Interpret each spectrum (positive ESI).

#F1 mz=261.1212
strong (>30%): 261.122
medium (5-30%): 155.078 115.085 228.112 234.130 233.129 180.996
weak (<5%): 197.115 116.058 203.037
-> The ion is C14H17N2O3+. A better scan would help confirm this. Retention time: 1.3 min.

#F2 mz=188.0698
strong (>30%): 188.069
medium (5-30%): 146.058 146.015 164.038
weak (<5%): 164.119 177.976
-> Tentative composition C11H10NO2+. Retention time: 1.3 min.
Peak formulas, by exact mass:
- 146.058: C9H8NO+ (C2H2O lost)
- 188.069: C11H10NO2+ (precursor)

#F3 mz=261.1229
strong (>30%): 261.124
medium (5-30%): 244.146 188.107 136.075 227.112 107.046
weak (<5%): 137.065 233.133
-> The ion is C14H17N2O3+. Retention time: 1.3 min.

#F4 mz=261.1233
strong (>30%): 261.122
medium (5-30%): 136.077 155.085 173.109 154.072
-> The ion is C14H17N2O3+. Retention time: 1.3 min.

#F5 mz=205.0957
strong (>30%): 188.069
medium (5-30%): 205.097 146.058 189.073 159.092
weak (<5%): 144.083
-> [M+H]+ of C11H12N2O2, probably Tryptophan, NC(Cc1c[nH]c2ccccc12)C(=O)O. Class: Indoles and derivatives. Retention time: 1.4 min.
Structure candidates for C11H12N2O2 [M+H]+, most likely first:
- Tryptophan, NC(Cc1c[nH]c2ccccc12)C(=O)O, p=0.83
- none of these, p=0.17
Peak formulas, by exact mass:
- 146.058: C9H8NO+ (C2H5NO lost)
- 159.092: C10H11N2+ tryptophan immonium
- 188.069: C11H10NO2+ (NH3 lost)
- 205.097: C11H13N2O2+ (precursor)

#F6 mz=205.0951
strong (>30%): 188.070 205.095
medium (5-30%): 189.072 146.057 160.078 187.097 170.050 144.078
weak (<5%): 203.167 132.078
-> [M+H]+ of C11H12N2O2, probably Tryptophan, NC(Cc1c[nH]c2ccccc12)C(=O)O. Class: Indoles and derivatives. A better scan would help confirm this. Retention time: 1.4 min.
Structure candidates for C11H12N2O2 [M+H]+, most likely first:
- Tryptophan, NC(Cc1c[nH]c2ccccc12)C(=O)O, p=0.72
- none of these, p=0.28
Peak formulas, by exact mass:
- 188.070: C11H10NO2+ (NH3 lost)
- 205.095: C11H13N2O2+ (precursor)

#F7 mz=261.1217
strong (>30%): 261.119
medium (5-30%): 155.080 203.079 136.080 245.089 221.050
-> Tentative composition C14H17N2O3+. Retention time: 1.6 min.
Structure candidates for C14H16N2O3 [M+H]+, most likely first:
- cyclo(tyrosyl-prolyl), O=C1NC(Cc2ccc(O)cc2)C(=O)N2CCCC12, p=0.36
- none of these, p=0.64
Peak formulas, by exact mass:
- 155.080: C7H11N2O2+ (C7H6O lost)
- 203.079: C11H11N2O2+ (C3H6O lost)
- 245.089: C13H13N2O3+ (CH4 lost)
- 261.119: C14H17N2O3+ (precursor)

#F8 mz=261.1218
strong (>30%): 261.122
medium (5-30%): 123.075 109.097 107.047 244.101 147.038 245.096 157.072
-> The ion is C14H17N2O3+. A better scan would help confirm this. Retention time: 1.7 min.

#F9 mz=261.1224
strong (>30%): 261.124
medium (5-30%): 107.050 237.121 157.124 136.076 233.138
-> [M+H]+ of C14H16N2O3; a weak lead is cyclo(tyrosyl-prolyl), O=C1NC(Cc2ccc(O)cc2)C(=O)N2CCCC12 or something close to it. Retention time: 1.7 min.

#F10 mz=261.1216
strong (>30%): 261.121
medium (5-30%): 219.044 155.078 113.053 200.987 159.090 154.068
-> Tentative composition C14H17N2O3+. A better scan would help confirm this. Retention time: 1.7 min.

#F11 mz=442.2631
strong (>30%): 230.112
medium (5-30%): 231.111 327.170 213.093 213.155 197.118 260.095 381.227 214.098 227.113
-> Likely formula C20H35N5O6 ([M+H]+, ion C20H36N5O6+). A better scan would help confirm this. Retention time: 1.7 min.
Structure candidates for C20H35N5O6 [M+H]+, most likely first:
- CCC(C)C(N)C(=O)NC(C(=O)N1CCCC1C(=O)NC(CC(N)=O)C(=O)O)C(C)C (in silico), p=0.08
- CC(C)CC(N)C(=O)NC(C(=O)N1CCCC1C(=O)NC(CC(N)=O)C(=O)O)C(C)C (in silico), p=0.04
- none of these, p=0.88
Peak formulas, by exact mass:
- 197.118: C11H17O3+
- 214.098: C12H12N3O+
- 227.113: C9H15N4O3+
- 230.112: C9H16N3O4+
- 231.111: C13H15N2O2+
- 260.095: C8H14N5O5+ (C12H22O lost)
- 327.170: C19H23N2O3+ (CH13N3O3 lost)

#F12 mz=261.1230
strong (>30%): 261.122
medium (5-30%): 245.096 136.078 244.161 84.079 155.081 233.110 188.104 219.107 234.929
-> The ion is C14H17N2O3+. A better scan would help confirm this. Retention time: 1.7 min.

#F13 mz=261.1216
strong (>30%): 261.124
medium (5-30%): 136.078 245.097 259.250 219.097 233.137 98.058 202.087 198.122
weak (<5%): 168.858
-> The ion is C14H17N2O3+. A better scan would help confirm this. Retention time: 1.7 min.

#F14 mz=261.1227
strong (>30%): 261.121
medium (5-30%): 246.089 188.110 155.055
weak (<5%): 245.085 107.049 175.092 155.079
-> The ion is C14H17N2O3+. A better scan would help confirm this. Retention time: 1.7 min.

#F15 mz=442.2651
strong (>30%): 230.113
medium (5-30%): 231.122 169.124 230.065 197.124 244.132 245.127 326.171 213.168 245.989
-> Likely formula C20H35N5O6 ([M+H]+, ion C20H36N5O6+). A better scan would help confirm this. Retention time: 1.8 min.
Structure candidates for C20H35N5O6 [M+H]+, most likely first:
- CCC(C)C(N)C(=O)NC(C(=O)N1CCCC1C(=O)NC(CC(N)=O)C(=O)O)C(C)C (in silico), p=0.07
- CC(C)CC(N)C(=O)NC(C(=O)N1CCCC1C(=O)NC(CC(N)=O)C(=O)O)C(C)C (in silico), p=0.03
- none of these, p=0.90
Peak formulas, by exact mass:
- 197.124: C5H17N4O4+
- 213.168: C10H21N4O+
- 230.113: C9H16N3O4+
- 326.171: C15H24N3O5+ (C5H12N2O lost)

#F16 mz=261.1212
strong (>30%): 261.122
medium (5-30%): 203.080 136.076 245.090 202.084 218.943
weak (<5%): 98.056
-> Tentative composition C14H17N2O3+. A better scan would help confirm this. Retention time: 1.8 min.
Structure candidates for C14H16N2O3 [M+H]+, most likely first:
- cyclo(tyrosyl-prolyl), O=C1NC(Cc2ccc(O)cc2)C(=O)N2CCCC12, p=0.30
- none of these, p=0.70
Peak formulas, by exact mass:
- 136.076: C8H10NO+ (C6H7NO2 lost)
- 202.084: C12H12NO2+ (C2H5NO lost)
- 203.080: C11H11N2O2+ (C3H6O lost)
- 245.090: C13H13N2O3+ (CH4 lost)
- 261.122: C14H17N2O3+ (precursor)

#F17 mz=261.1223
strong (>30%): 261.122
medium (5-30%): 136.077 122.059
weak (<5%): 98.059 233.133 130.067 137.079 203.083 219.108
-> Tentative composition C14H17N2O3+. Retention time: 1.8 min.

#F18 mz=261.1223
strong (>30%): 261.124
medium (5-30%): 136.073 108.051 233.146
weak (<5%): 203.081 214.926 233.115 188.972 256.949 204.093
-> The ion is C14H17N2O3+. A better scan would help confirm this. Retention time: 1.8 min.

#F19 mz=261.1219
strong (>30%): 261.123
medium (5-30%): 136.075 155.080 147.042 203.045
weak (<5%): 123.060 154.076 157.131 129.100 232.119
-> [M+H]+ of C14H16N2O3; a weak lead is cyclo(tyrosyl-prolyl), O=C1NC(Cc2ccc(O)cc2)C(=O)N2CCCC12 or something close to it. Retention time: 1.8 min.
Structure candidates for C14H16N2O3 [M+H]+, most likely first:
- cyclo(tyrosyl-prolyl), O=C1NC(Cc2ccc(O)cc2)C(=O)N2CCCC12, p=0.39
- none of these, p=0.61
Peak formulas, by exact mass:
- 136.075: C8H10NO+ (C6H7NO2 lost)
- 147.042: C9H7O2+ (C5H10N2O lost)
- 155.080: C7H11N2O2+ (C7H6O lost)
- 203.045: C10H7N2O3+ (C4H10 lost)
- 261.123: C14H17N2O3+ (precursor)

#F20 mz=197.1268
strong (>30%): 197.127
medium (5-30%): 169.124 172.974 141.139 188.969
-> Tentative composition C10H17N2O2+. A better scan would help confirm this. Retention time: 1.9 min.

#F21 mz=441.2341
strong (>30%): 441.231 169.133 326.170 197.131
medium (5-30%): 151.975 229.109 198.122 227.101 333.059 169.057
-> Likely formula C20H32N4O7 ([M+H]+, ion C20H33N4O7+). A better scan would help confirm this. Retention time: 1.9 min.
Peak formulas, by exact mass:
- 169.133: C9H17N2O+
- 197.131: C15H17+
- 198.122: C9H16N3O2+
- 227.101: C10H15N2O4+
- 326.170: C15H24N3O5+ (C5H9NO2 lost)
- 441.231: C20H33N4O7+ (precursor)

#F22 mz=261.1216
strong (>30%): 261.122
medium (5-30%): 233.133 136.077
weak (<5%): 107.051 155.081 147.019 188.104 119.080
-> The ion is C14H17N2O3+. Class: Carboxylic acids and derivatives. Retention time: 1.9 min.
Peak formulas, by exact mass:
- 119.080: C4H11N2O2+ (C10H6O lost)
- 136.077: C8H10NO+ (C6H7NO2 lost)
- 155.081: C7H11N2O2+ (C7H6O lost)
- 188.104: C12H14NO+ (C2H3NO2 lost)
- 261.122: C14H17N2O3+ (precursor)

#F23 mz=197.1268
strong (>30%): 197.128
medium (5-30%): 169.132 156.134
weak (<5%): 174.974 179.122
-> Likely formula C10H16N2O2 ([M+H]+, ion C10H17N2O2+). A better scan would help confirm this. Retention time: 1.9 min.
Peak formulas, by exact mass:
- 169.132: C9H17N2O+ (CO lost)
- 197.128: C10H17N2O2+ (precursor)

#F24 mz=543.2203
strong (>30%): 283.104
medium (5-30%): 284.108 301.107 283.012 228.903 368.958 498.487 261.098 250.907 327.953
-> The ion is C28H32N4NaO6+. A better scan would help confirm this. Retention time: 2.0 min.

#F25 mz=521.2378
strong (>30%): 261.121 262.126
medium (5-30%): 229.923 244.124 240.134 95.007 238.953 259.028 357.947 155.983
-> The ion is C28H33N4O6+. A better scan would help confirm this. Retention time: 2.0 min.
Peak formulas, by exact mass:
- 240.134: C11H18N3O3+
- 262.126: C11H20NO6+

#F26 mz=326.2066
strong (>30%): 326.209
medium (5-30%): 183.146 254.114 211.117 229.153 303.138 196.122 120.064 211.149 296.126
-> Tentative composition C16H28N3O4+. A better scan would help confirm this. Retention time: 2.1 min.

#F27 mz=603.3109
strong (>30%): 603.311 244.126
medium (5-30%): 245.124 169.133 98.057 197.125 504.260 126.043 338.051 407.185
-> [M+H]+ of C29H42N6O8; a weak lead is CC(C)C(N)C(=O)N1CCCC1C(=O)NC(Cc1ccc(O)cc1)C(=O)N1CCCC1C(=O)NC(CCC(N)=O)C(=O)O or something close to it. Class: Polypeptides. A better scan would help confirm this. Retention time: 2.2 min.
Structure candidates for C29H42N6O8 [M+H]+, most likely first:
- CC(C)C(N)C(=O)N1CCCC1C(=O)NC(Cc1ccc(O)cc1)C(=O)N1CCCC1C(=O)NC(CCC(N)=O)C(=O)O, p=0.61
- none of these, p=0.39
Peak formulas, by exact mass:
- 169.133: C9H17N2O+
- 197.125: C5H17N4O4+
- 245.124: C9H17N4O4+
- 603.311: C29H43N6O8+ (precursor)

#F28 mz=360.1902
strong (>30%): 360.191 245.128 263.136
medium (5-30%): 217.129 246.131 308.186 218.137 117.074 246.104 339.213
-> [M+H]+ of C19H25N3O4; a weak lead is Pro-Phe-Pro, O=C(NC(Cc1ccccc1)C(=O)N1CCCC1C(=O)O)C1CCCN1 or something close to it. Class: Polypeptides. Retention time: 2.3 min.
Structure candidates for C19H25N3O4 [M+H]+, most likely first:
- Pro-Phe-Pro, O=C(NC(Cc1ccccc1)C(=O)N1CCCC1C(=O)O)C1CCCN1, p=0.67
- Phe-Pro-Pro, NC(Cc1ccccc1)C(=O)N1CCCC1C(=O)N1CCCC1C(=O)O, p=0.08
- none of these, p=0.25
Peak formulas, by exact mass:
- 218.137: C10H20NO4+ (C9H6N2 lost)
- 245.128: C14H17N2O2+ (C5H9NO2 lost)
- 246.104: C16H12N3+ (C3H14O4 lost)
- 263.136: C14H19N2O3+ (C5H7NO lost)
- 360.191: C19H26N3O4+ (precursor)

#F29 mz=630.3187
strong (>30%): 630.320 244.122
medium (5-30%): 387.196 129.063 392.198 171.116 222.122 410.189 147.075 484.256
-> Likely formula C30H43N7O8 ([M+H]+, ion C30H44N7O8+). A better scan would help confirm this. Retention time: 2.3 min.
Structure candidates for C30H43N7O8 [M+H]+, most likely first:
- NCCCCC(NC(=O)C1CCC(=O)N1)C(=O)NC(Cc1ccccc1)C(=O)N1CCCC1C(=O)NC(CCC(N)=O)C(=O)O (in silico), p=0.16
- none of these, p=0.84
Peak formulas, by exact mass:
- 147.075: C5H11N2O3+
- 171.116: C13H15+
- 222.122: C11H16N3O2+
- 244.122: C5H18N5O6+
- 484.256: C25H34N5O5+ (C5H10N2O3 lost)
- 630.320: C30H44N7O8+ (precursor)

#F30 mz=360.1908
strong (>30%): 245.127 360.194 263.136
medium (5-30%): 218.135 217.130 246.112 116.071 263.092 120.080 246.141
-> [M+H]+ of C19H25N3O4; a weak lead is Pro-Phe-Pro, O=C(NC(Cc1ccccc1)C(=O)N1CCCC1C(=O)O)C1CCCN1 or something close to it. Class: Polypeptides. Retention time: 2.3 min.
Structure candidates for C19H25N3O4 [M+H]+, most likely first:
- Pro-Phe-Pro, O=C(NC(Cc1ccccc1)C(=O)N1CCCC1C(=O)O)C1CCCN1, p=0.68
- Phe-Pro-Pro, NC(Cc1ccccc1)C(=O)N1CCCC1C(=O)N1CCCC1C(=O)O, p=0.08
- none of these, p=0.24
Peak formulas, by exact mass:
- 116.071: C5H10NO2+
- 120.080: C8H10N+
- 245.127: C14H17N2O2+ (C5H9NO2 lost)
- 246.112: C14H16NO3+ (C5H10N2O lost)
- 263.136: C14H19N2O3+ (C5H7NO lost)
- 360.194: C19H26N3O4+ (precursor)

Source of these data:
Species: Staphylococcus aureus
Acquired on: maXis
Sample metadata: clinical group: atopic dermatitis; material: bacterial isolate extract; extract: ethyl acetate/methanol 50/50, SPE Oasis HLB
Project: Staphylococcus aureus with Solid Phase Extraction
Tags: metabolomics, LC-MS
